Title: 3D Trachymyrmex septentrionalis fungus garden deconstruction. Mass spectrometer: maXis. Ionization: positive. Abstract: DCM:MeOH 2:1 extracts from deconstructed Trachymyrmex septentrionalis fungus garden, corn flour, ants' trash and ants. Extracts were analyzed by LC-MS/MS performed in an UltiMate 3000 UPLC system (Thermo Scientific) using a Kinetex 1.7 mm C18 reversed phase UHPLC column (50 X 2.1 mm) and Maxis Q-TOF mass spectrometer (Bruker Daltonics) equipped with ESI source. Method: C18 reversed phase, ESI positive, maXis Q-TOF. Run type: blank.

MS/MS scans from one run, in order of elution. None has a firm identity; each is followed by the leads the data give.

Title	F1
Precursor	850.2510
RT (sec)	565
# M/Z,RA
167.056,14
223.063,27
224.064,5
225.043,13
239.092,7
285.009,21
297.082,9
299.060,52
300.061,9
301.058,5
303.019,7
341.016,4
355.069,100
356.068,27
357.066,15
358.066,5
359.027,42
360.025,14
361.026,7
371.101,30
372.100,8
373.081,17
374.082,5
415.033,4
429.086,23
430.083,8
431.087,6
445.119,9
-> Reads as siloxane background ion.

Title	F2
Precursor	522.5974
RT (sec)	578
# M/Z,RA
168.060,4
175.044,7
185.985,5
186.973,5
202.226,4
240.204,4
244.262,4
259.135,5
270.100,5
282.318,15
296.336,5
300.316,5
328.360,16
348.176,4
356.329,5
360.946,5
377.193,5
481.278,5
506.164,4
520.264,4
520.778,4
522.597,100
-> Best ion formula, uncertain: C36H76N+.

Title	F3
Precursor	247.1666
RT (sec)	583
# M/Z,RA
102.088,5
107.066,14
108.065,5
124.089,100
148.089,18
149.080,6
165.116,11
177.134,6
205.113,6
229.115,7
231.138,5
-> Best ion formula, uncertain: C12H19N6+. The call may need more than this one scan. Some main peaks are unassigned, so the spectrum may be mixed.

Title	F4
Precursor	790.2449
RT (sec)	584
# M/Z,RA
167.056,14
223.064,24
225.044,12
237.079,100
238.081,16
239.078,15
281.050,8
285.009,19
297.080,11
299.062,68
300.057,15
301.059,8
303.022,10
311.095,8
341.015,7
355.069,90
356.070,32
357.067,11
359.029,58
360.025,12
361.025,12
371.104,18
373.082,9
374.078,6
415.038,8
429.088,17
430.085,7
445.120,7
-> Reads as siloxane background ion.

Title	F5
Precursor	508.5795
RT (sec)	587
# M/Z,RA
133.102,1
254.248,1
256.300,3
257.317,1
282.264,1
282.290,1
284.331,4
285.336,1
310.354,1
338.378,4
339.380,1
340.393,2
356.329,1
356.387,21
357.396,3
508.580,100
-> The ion is C35H74N+. This scan alone may not settle the call.

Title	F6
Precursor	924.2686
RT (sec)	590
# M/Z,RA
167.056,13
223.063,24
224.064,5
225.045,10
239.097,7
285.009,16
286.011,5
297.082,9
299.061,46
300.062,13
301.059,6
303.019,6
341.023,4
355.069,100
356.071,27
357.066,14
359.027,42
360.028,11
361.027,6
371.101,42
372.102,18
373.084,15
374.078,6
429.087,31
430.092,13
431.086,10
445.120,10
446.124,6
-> Reads as siloxane background ion.

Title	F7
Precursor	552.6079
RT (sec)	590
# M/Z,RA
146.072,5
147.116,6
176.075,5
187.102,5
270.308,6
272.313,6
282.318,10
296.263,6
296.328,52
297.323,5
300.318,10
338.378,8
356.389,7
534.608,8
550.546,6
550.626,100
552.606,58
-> Best ion formula, uncertain: C37H78NO+. This scan alone may not settle the call.

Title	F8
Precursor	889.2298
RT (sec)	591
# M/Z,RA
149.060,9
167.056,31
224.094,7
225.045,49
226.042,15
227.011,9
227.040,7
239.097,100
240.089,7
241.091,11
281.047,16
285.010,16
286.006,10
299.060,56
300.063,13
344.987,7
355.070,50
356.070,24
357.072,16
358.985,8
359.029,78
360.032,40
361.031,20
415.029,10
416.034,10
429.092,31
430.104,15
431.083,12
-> Reads as siloxane background ion.
